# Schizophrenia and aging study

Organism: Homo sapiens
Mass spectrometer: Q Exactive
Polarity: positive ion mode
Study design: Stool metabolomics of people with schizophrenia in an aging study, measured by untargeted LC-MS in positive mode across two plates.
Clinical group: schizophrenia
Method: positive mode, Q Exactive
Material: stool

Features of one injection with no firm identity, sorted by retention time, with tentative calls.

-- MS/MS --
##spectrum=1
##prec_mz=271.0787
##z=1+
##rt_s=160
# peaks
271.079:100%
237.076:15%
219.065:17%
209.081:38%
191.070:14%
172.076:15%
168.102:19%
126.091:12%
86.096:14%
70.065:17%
Small ions: 70.065 C4H8N+. Often a marker: 70.065 (proline immonium); isomers are possible.

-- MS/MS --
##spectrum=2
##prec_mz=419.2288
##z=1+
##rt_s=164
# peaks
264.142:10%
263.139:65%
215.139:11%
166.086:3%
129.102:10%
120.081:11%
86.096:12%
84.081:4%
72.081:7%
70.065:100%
Tentative composition C21H31N4O5+. Confidence 0.68.
Peaks:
70.065: C4H8N+
72.081: C4H10N+
84.081: C5H10N+
86.096: C5H12N+
120.081: C8H10N+
129.102: C6H13N2O+
215.139: C10H19N2O3+
263.139: C14H19N2O3+ (C7H12N2O2 lost)
Structure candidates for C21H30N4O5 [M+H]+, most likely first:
CC(C)C(NC(=O)CN)C(=O)N1CCCC1C(=O)NC(Cc1ccccc1)C(=O)O (in silico) 0.20
not listed 0.80

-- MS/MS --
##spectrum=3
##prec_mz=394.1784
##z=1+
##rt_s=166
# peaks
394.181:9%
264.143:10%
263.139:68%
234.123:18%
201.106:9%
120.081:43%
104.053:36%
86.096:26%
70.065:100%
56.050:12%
Likely formula C19H27N3O4S ([M+H]+, ion C19H28N3O4S+). Confidence 0.76.
Peaks:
56.050: C3H6N+
70.065: C4H8N+
86.096: C5H12N+
104.053: C4H10NS+
120.081: C8H10N+
201.106: C9H17N2OS+ (C10H11NO3 lost)
234.123: C12H16N3O2+ (C7H12O2S lost)
263.139: C14H19N2O3+ (C5H9NOS lost)
394.181: C19H28N3O4S+ (precursor)
Structure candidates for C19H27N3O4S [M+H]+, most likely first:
Met-Pro-Phe, CSCCC(N)C(=O)N1CCCC1C(=O)NC(Cc1ccccc1)C(=O)O 0.47
Met-Phe-Pro, CSCCC(N)C(=O)NC(Cc1ccccc1)C(=O)N1CCCC1C(=O)O 0.04
not listed 0.49

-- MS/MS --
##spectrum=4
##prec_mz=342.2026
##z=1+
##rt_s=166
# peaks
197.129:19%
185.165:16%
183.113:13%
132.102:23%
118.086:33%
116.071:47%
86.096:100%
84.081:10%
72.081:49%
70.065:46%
Tentative composition C16H28N3O5+. Another ion of the same compound would help confirm this. Confidence 0.63.
Peaks:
70.065: C4H8N+
72.081: C4H10N+
84.081: C5H10N+
86.096: C5H12N+
116.071: C5H10NO2+
118.086: C5H12NO2+
132.102: C6H14NO2+
183.113: C9H15N2O2+ (C7H13NO3 lost)
185.165: C10H21N2O+ (C6H7NO4 lost)
197.129: C10H17N2O2+ (C6H11NO3 lost)

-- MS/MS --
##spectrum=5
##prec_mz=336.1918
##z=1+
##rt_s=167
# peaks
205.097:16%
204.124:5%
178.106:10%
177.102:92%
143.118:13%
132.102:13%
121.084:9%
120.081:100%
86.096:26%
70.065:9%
[M+H]+ of C17H25N3O4; a weak lead is Gly-Leu-Phe, CC(C)CC(NC(=O)CN)C(=O)NC(Cc1ccccc1)C(=O)O or something close to it. Confidence 0.51.
Peaks:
70.065: C4H8N+
86.096: C5H12N+
120.081: C8H10N+
132.102: C6H14NO2+
143.118: C7H15N2O+ (C10H11NO3 lost)
177.102: C10H13N2O+ (C7H13NO3 lost)
205.097: C11H13N2O2+ (C6H13NO2 lost)
Structure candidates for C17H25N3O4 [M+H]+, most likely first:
Gly-Leu-Phe, CC(C)CC(NC(=O)CN)C(=O)NC(Cc1ccccc1)C(=O)O 0.29
Gly-Phe-Leu, CC(C)CC(NC(=O)C(Cc1ccccc1)NC(=O)CN)C(=O)O 0.05
Gly-Phe-Ile, CCC(C)C(NC(=O)C(Cc1ccccc1)NC(=O)CN)C(=O)O 0.05
Gly-Ile-Phe, CCC(C)C(NC(=O)CN)C(=O)NC(Cc1ccccc1)C(=O)O 0.05
not listed 0.56

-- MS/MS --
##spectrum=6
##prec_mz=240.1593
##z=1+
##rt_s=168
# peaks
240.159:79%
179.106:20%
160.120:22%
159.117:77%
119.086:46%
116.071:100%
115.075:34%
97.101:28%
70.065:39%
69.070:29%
Likely formula C13H21NO3 ([M+H]+, ion C13H22NO3+). Confidence 0.83.
Peaks:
69.070: C5H9+ (C8H13NO3 lost)
70.065: C4H8N+ (C9H14O3 lost)
97.101: C7H13+ (C6H9NO3 lost)
115.075: C6H11O2+ (C7H11NO lost)
116.071: C5H10NO2+ (C8H12O lost)
119.086: C9H11+ (C4H11NO3 lost)
159.117: C12H15+ (CH7NO3 lost)
179.106: C11H15O2+ (C2H7NO lost)
240.159: C13H22NO3+ (precursor)

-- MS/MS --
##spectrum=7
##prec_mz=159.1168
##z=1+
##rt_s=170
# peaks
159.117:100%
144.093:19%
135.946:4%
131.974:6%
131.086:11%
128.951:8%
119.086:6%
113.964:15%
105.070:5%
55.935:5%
Neutral losses: C2H4 to 131.086. Small ions: 131.086 C10H11+, 119.086 C9H11+, 105.070 C8H9+.

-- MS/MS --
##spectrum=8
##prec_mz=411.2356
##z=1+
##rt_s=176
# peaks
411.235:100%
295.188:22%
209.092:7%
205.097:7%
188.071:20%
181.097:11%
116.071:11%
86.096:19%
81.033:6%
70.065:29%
Small ions: 116.071 C5H10NO2+, 86.096 C5H12N+, 81.033 C5H5O+, 70.065 C4H8N+. Often a marker: 86.096 (leucine or isoleucine immonium), 70.065 (proline immonium); isomers are possible.

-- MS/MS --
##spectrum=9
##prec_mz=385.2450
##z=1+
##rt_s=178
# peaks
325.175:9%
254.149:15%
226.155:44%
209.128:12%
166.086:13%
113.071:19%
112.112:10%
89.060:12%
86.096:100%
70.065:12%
Likely formula C18H32N4O5 ([M+H]+, ion C18H33N4O5+). Confidence 0.72.
Peaks:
70.065: C4H8N+
86.096: C5H12N+
112.112: C7H14N+
113.071: C5H9N2O+
166.086: C9H12NO2+
209.128: C11H17N2O2+ (C7H16N2O3 lost)
226.155: C11H20N3O2+ (C7H13NO3 lost)
254.149: C12H20N3O3+ (C6H13NO2 lost)
325.175: C16H25N2O5+ (C2H8N2 lost)

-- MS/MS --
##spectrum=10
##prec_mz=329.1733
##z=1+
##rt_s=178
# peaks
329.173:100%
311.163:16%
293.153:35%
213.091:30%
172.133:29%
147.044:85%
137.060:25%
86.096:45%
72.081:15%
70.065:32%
Neutral losses: H2O to 311.163, 2 H2O to 293.153. Small ions: 172.133 C9H18NO2+, 137.060 C8H9O2+, 86.096 C5H12N+, 72.081 C4H10N+, 70.065 C4H8N+. Often a marker: 86.096 (leucine or isoleucine immonium), 70.065 (proline immonium); isomers are possible.

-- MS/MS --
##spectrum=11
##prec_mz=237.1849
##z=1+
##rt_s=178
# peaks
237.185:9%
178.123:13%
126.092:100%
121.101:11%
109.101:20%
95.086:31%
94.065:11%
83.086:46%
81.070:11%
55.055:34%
Ion formula C15H25O2+; adduct and structure open. Confidence 0.98.
Peaks:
55.055: C4H7+ (C11H18O2 lost)
81.070: C6H9+ (C9H16O2 lost)
83.086: C6H11+ (C9H14O2 lost)
95.086: C7H11+ (C8H14O2 lost)
109.101: C8H13+ (C7H12O2 lost)
121.101: C9H13+ (C6H12O2 lost)
237.185: C15H25O2+ (precursor)
Structure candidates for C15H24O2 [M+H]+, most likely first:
farnesoic acid, CC(C)=CCCC(C)=CCCC(C)=CC(=O)O 0.07
Epilubimin, C=C(C)C1CCC2(C1)C(C)CC(O)CC2C=O 0.06
4,8-dimethyltrideca-3,7,11-trienoic acid, CC=CCCC(C)=CCCC(C)=CCC(=O)O 0.04
not listed 0.83

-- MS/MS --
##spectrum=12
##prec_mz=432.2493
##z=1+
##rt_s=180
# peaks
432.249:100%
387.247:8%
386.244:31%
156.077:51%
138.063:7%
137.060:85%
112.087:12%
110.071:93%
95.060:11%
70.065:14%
Likely formula C23H33N3O5 ([M+H]+, ion C23H34N3O5+). Confidence 0.72.
Peaks:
70.065: C4H8N+
95.060: C5H7N2+
110.071: C5H8N3+
112.087: C5H10N3+
137.060: C8H9O2+
156.077: C6H10N3O2+
386.244: C22H32N3O3+ (CH2O2 lost)
432.249: C23H34N3O5+ (precursor)
Structure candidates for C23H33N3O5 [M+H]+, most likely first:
COc1cc(CCCCCCCCCC(=O)NC(Cc2cnc[nH]2)C(=O)O)ccc1O (in silico) 0.06
O=C(CCCCCCCCCCc1ccc(O)c(O)c1)NC(Cc1cnc[nH]1)C(=O)O (in silico) 0.03
CCCCCC(CC(=O)CCc1ccc(O)c(OC)c1)n1cnc(CC(N)C(=O)O)c1 (in silico) 0.03
not listed 0.88

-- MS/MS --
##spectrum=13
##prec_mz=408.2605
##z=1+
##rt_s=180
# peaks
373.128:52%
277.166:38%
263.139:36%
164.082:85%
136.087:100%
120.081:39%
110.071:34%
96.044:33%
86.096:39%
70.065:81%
Small ions: 136.087 C7H10N3+, 120.081 C8H10N+, 110.071 C5H8N3+, 96.044 C5H6NO+, 86.096 C5H12N+, 70.065 C4H8N+. Often a marker: 120.081 (phenylalanine immonium), 110.071 (histidine immonium), 86.096 (leucine or isoleucine immonium); isomers are possible. Candidate ion formulas, none certain: C20H34N5O4+ (86% of fragment height).

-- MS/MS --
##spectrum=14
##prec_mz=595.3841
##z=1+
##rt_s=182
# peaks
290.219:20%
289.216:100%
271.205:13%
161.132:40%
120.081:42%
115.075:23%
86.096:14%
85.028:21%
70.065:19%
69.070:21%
Small ions: 161.132 C12H17+, 120.081 C8H10N+, 115.075 C6H11O2+, 86.096 C5H12N+, 85.028 C4H5O2+, 70.065 C4H8N+, 69.070 C5H9+. Often a marker: 120.081 (phenylalanine immonium), 70.065 (proline immonium); isomers are possible.

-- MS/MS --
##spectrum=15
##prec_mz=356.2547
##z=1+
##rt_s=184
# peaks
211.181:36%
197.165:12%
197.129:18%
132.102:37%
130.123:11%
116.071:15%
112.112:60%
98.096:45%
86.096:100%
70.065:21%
Tentative composition C18H34N3O4+. Confidence 0.53.
Peaks:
70.065: C4H8N+
86.096: C5H12N+
98.096: C6H12N+
112.112: C7H14N+
116.071: C5H10NO2+
130.123: C7H16NO+
132.102: C6H14NO2+
197.129: C10H17N2O2+ (C8H17NO2 lost)
197.165: C11H21N2O+ (C7H13NO3 lost)
211.181: C12H23N2O+ (C6H11NO3 lost)

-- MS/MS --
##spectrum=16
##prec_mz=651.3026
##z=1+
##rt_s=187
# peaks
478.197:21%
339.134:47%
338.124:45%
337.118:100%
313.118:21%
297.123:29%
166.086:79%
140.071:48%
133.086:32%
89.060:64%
Likely formula C34H42N4O9 ([M+H]+, ion C34H43N4O9+). Confidence 0.85.
Peaks:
140.071: C7H10NO2+
166.086: C9H12NO2+
297.123: C17H17N2O3+
313.118: C17H17N2O4+
337.118: C19H17N2O4+
339.134: C19H19N2O4+
478.197: C26H28N3O6+ (C8H15NO3 lost)

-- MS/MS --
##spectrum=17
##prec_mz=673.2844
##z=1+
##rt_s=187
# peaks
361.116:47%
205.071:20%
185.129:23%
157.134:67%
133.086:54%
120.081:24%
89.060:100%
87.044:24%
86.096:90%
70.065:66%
Likely formula C34H42N4O9 ([M+Na]+, ion C34H42N4NaO9+). Another ion of the same compound would help confirm this. Confidence 0.82.
Peaks:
70.065: C4H8N+
86.096: C5H12N+
87.044: C4H7O2+
120.081: C8H10N+
157.134: C8H17N2O+
185.129: C9H17N2O2+
205.071: C8H13O6+
361.116: C19H18N2NaO4+

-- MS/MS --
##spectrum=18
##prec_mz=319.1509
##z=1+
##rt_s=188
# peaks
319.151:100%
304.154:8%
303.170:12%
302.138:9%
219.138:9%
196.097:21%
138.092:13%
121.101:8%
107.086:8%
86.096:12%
Small ions: 138.092 C8H12NO+, 121.101 C9H13+, 107.086 C8H11+, 86.096 C5H12N+. Often a marker: 86.096 (leucine or isoleucine immonium); isomers are possible.

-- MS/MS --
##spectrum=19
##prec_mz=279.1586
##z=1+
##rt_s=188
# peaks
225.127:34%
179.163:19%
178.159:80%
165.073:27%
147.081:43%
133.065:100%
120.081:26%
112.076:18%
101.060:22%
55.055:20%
Neutral losses: 3 H2O to 225.127. Small ions: 120.081 C8H10N+, 112.076 C6H10NO+, 101.060 C5H9O2+, 55.055 C4H7+. Often a marker: 120.081 (phenylalanine immonium); isomers are possible. Candidate ion formulas, none certain: C10H24N4O3P+ (90% of fragment height).

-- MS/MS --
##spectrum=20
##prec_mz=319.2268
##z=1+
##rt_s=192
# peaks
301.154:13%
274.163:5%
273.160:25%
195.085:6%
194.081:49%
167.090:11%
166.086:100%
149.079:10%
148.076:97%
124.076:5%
Tentative composition C20H31O3+. This spectrum alone may not be enough to confirm it. Much of the strong signal is not assigned to this ion.

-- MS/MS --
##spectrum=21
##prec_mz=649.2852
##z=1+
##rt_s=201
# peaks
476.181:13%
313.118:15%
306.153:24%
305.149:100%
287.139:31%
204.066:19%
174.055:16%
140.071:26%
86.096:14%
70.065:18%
Tentative composition C34H41N4O9+. Confidence 0.61.
Peaks:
70.065: C4H8N+
86.096: C5H12N+
140.071: C7H10NO2+
174.055: C10H8NO2+
204.066: C11H10NO3+
287.139: C16H19N2O3+
305.149: C16H21N2O4+
313.118: C17H17N2O4+
476.181: C26H26N3O6+ (C8H15NO3 lost)

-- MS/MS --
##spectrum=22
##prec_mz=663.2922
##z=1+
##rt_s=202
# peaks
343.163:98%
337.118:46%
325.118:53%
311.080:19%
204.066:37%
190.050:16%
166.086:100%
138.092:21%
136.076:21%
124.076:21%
Small ions: 138.092 C8H12NO+, 136.076 C8H10NO+, 124.076 C7H10NO+. Often a marker: 136.076 (tyrosine immonium); isomers are possible.

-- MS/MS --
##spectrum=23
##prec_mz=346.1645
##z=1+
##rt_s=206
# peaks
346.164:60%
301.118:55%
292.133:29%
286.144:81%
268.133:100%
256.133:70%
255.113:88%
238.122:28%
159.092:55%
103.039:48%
Tentative composition C19H24NO5+. Confidence 0.88.
Peaks:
103.039: C4H7O3+
238.122: C16H16NO+ (C3H8O4 lost)
256.133: C16H18NO2+ (C3H6O3 lost)
268.133: C17H18NO2+ (C2H6O3 lost)
286.144: C17H20NO3+ (C2H4O2 lost)
292.133: C19H18NO2+ (3 H2O lost)
346.164: C19H24NO5+ (precursor)
Structure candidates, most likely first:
CC(=O)OCC12CCC(C)=CC1OC1C3(O)N=C(C)OC3C2(C)C12CO2 as [M+H-H2O]+ 0.30
CC(=O)Oc1ccc2c3c1OC1C(O)CCC4(O)C(C2)N(C)CCC314 as [M+H]+ 0.03
not listed 0.67

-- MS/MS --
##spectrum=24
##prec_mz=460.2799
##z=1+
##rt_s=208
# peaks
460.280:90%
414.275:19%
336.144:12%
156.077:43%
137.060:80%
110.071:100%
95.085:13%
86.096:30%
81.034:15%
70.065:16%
Likely formula C25H37N3O5 ([M+H]+, ion C25H38N3O5+). Confidence 0.70.
Peaks:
70.065: C4H8N+
81.034: C5H5O+
86.096: C5H12N+
95.085: C7H11+
110.071: C5H8N3+
137.060: C8H9O2+
156.077: C6H10N3O2+
414.275: C24H36N3O3+ (CH2O2 lost)
460.280: C25H38N3O5+ (precursor)

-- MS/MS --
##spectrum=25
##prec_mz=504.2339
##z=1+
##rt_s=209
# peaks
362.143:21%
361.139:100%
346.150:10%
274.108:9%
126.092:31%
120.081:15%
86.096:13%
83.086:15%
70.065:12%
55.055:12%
Tentative composition C25H34N3O8+. Confidence 0.55.
Peaks:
55.055: C4H7+
70.065: C4H8N+
83.086: C6H11+
86.096: C5H12N+
120.081: C8H10N+
126.092: C7H12NO+
274.108: C15H16NO4+
346.150: C15H24NO8+ (C10H10N2 lost)
361.139: C18H21N2O6+ (C7H13NO2 lost)

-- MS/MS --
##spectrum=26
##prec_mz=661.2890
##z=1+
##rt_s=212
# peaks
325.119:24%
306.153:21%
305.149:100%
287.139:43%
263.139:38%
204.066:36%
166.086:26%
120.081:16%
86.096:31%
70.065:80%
Small ions: 166.086 C9H12NO2+, 120.081 C8H10N+, 86.096 C5H12N+, 70.065 C4H8N+. Often a marker: 120.081 (phenylalanine immonium), 86.096 (leucine or isoleucine immonium), 70.065 (proline immonium); isomers are possible.

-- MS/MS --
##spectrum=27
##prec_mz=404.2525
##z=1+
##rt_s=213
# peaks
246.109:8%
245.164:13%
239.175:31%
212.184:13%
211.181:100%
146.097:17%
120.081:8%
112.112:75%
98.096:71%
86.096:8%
Small ions: 146.097 C10H12N+, 120.081 C8H10N+, 112.112 C7H14N+, 98.096 C6H12N+, 86.096 C5H12N+.

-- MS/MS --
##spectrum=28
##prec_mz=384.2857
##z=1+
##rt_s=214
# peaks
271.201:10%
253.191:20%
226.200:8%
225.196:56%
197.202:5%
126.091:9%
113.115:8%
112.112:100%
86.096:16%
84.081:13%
Likely formula C20H37N3O4 ([M+H]+, ion C20H38N3O4+). Confidence 0.83.
Peaks:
84.081: C5H10N+
86.096: C5H12N+
112.112: C7H14N+
126.091: C7H12NO+
197.202: C12H25N2+ (C8H13NO4 lost)
225.196: C13H25N2O+ (C7H13NO3 lost)
253.191: C14H25N2O2+ (C6H13NO2 lost)
271.201: C14H27N2O3+ (C6H11NO lost)

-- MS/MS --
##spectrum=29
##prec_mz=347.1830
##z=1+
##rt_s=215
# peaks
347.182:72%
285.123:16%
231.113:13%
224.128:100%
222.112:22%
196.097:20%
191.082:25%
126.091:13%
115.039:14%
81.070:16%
Small ions: 126.091 C7H12NO+, 115.039 C5H7O3+, 81.070 C6H9+.

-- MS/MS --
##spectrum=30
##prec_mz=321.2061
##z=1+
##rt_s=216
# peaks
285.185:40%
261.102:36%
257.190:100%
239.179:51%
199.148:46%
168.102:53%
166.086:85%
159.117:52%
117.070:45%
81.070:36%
Neutral losses: 2 H2O to 285.185, CH2O2 + H2O to 257.190. Small ions: 159.117 C12H15+, 117.070 C9H9+, 81.070 C6H9+.
